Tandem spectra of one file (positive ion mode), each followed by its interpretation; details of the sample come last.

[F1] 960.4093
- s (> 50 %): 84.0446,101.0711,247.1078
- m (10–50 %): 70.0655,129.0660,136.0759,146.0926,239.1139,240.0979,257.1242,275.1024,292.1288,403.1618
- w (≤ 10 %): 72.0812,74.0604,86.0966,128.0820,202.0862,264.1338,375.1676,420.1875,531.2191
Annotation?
Fragments with one fitting formula: 136.0759 C8H10NO+, 129.0660 C5H9N2O2+, 101.0711 C4H9N2O+, 86.0966 C5H12N+, 84.0446 C4H6NO+, 74.0604 C3H8NO+, 72.0812 C4H10N+, 70.0655 C4H8N+. It comes off at 3.3 min.

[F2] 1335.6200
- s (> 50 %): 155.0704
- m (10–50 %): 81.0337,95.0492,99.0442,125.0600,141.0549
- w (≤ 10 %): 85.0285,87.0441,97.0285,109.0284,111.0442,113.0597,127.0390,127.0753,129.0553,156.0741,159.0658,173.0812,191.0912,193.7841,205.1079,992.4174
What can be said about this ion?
Fragments with one fitting formula: 155.0704 C8H11O3+, 141.0549 C7H9O3+, 125.0600 C7H9O2+, 99.0442 C5H7O2+, 95.0492 C6H7O+, 81.0337 C5H5O+. It comes off at 5.4 min.

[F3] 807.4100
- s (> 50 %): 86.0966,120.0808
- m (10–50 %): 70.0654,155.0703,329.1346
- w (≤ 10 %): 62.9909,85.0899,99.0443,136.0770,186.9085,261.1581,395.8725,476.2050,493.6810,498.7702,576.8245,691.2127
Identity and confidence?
Fragments with one fitting formula: 120.0808 C8H10N+, 99.0443 C5H7O2+, 86.0966 C5H12N+, 70.0654 C4H8N+. It comes off at 4.4 min.

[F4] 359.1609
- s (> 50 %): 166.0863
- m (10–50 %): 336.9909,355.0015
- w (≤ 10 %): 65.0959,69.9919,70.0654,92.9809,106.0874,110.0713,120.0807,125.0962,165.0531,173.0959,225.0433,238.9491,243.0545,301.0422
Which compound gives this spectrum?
Ranked ion formulas (unconfirmed): C19H23N2O5+, score 0.27. It comes off at 4.2 min.

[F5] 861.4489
- s (> 50 %): 70.0655 [C4H8N+]
- m (10–50 %): 98.0600 [C5H8NO+],126.0549 [C6H8NO2+],155.0819 [C7H11N2O2+],195.1129 [C10H15N2O2+],279.1335 [C14H19N2O4+],376.1877
- w (≤ 10 %): 71.0690,72.0812,84.0448,100.9214,114.0126,119.0534,120.0807,167.1181,217.1329,324.2225,473.2391,501.9558,731.6991,833.1667
What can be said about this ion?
Likely formula C44H60N8O10 ([M+H]+, ion C44H61N8O10+). Confidence 0.89. It comes off at 4.0 min.
Possible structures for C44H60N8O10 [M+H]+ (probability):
O=C(O)C(Cc1ccc(O)cc1)NC(=O)C1CCCN1C(=O)C1CCCN1C(=O)C1CCCN1C(=O)C1CCCN1C(=O)C1CCCN1C(=O)C1CCCN1C(=O)C1CCCN1 (in silico) 22%
not listed 78%

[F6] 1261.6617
- s (> 50 %): 70.0655 [C4H8N+],126.0548 [C6H8NO2+]
- m (10–50 %): 98.0602 [C5H8NO+],155.0813 [C7H11N2O2+],195.1126 [C10H15N2O2+],279.1342,376.1872
- w (≤ 10 %): 68.9384,91.0903,91.9088,101.0709 [C4H9N2O+],120.0810 [C8H10N+],167.1182 [C9H15N2O+],264.1705 [C14H22N3O2+],271.1722 [C7H23N6O5+],438.9503,658.7736,1252.1752
Identity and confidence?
Tentative composition C65H89N12O14+. Confidence 0.51. It comes off at 3.4 min.

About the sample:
Source: Homo sapiens
MS platform: Q Exactive
Study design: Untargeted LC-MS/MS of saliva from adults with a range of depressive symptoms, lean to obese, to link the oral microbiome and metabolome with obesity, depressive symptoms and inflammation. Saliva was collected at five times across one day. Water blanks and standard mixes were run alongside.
This injection: extract: 80% methanol; material: saliva; time: 16:00 h
Dataset: SEED - Saliva Dataset
Repository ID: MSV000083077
